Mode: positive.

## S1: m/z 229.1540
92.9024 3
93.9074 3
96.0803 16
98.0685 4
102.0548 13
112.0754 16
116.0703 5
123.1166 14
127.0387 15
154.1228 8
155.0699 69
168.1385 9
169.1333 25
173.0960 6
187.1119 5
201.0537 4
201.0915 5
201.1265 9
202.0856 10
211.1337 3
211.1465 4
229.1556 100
Losses from the precursor: C2H4O2 to 169.1333, C2H5NO2 to 154.1228. Composition C11H21N2O3+; not identified further. This scan alone may not settle the call. Estimated probability 0.91. Elutes at 5.0 min.

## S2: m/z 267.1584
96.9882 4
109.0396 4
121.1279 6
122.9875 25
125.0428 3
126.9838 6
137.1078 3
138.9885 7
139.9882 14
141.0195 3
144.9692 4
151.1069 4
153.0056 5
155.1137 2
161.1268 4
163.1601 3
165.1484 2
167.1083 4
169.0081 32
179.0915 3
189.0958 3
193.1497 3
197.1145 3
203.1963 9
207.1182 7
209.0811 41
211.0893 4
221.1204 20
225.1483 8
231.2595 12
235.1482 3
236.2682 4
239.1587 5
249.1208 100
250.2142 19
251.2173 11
Ion formula probably C15H23O4+. Much of the strong signal is not assigned to this ion. Elutes at 5.3 min.

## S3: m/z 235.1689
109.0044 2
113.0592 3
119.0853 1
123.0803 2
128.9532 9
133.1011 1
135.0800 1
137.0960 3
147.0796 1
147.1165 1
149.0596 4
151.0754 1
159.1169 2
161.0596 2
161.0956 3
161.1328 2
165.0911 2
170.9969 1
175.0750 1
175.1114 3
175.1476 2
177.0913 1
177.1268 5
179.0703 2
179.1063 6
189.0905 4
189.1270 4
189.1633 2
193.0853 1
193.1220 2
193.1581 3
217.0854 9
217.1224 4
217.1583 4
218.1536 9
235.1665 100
Losses from the precursor: H2O to 217.1583, C2H2O to 193.1581, C2H6O to 189.1270, C4H8 to 179.1063. Low-mass fragments fit 165.0911 C10H13O2+, 161.1328 C12H17+, 159.1169 C12H15+, 151.0754 C9H11O2+, 137.0960 C9H13O+, 135.0800 C9H11O+, 123.0803 C8H11O+, 113.0592 C6H9O2+. Formula: undetermined. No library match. Elutes at 5.3 min.

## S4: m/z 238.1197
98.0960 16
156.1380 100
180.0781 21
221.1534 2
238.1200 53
Low-mass fragments fit 156.1380 C9H18NO+, 98.0960 C6H12N+. Tentative formulas, best first: C9H21NO4P+ 0.37. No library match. Elutes at 4.9 min.

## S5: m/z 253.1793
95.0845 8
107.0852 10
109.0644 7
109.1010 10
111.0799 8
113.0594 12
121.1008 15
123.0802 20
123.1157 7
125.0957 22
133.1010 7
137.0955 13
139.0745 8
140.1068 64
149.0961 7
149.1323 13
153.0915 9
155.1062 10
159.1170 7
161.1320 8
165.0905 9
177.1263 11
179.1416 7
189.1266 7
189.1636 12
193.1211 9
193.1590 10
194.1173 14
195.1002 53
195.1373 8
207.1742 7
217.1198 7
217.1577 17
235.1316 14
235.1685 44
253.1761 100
Losses from the precursor: H2O to 235.1685, 2 H2O to 217.1577, C2H4O2 to 193.1590, CH2O2 + H2O to 189.1636. Peaks explained: 235.1685 C15H23O2+, 195.1002 C11H15O3+. Likely formula C15H24O3 ([M+H]+, ion C15H25O3+). Estimated probability 0.79. Elutes at 5.4 min.

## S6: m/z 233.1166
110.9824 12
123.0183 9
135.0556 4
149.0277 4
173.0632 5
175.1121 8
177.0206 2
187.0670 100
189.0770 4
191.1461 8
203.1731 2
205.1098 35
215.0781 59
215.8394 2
Composition C14H17O3+; not identified further. This scan alone may not settle the call. Much of the strong signal is not assigned to this ion. Elutes at 5.5 min.

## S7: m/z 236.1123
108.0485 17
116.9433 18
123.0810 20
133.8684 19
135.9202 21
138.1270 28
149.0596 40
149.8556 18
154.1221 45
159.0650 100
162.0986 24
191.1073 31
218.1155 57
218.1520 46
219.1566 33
Peaks explained: 159.0650 C7H11O4+, 123.0810 C8H11O+. [M+NH4]+ of C9H14O6, probably triacetin, CC(=O)OCC(COC(C)=O)OC(C)=O. Elutes at 4.9 min.

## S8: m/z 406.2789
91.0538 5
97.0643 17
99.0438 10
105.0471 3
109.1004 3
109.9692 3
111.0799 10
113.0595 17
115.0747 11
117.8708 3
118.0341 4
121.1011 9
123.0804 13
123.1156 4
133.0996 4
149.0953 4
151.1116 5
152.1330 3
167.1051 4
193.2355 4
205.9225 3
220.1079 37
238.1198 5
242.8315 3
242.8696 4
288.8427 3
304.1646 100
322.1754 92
Low-mass fragments fit 123.0804 C8H11O+, 121.1011 C9H13+, 113.0595 C6H9O2+, 99.0438 C5H7O2+, 97.0643 C6H9O+. Formula: undetermined. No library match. Elutes at 5.1 min.

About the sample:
Source: Homo sapiens
MS platform: LTQ Orbitrap Velos
Sample: method: lipidomics, positive mode; treatment: MERS-CoV delta16 mutant infection; material: Calu-3 2B4 cells; time: 12 hours
Title: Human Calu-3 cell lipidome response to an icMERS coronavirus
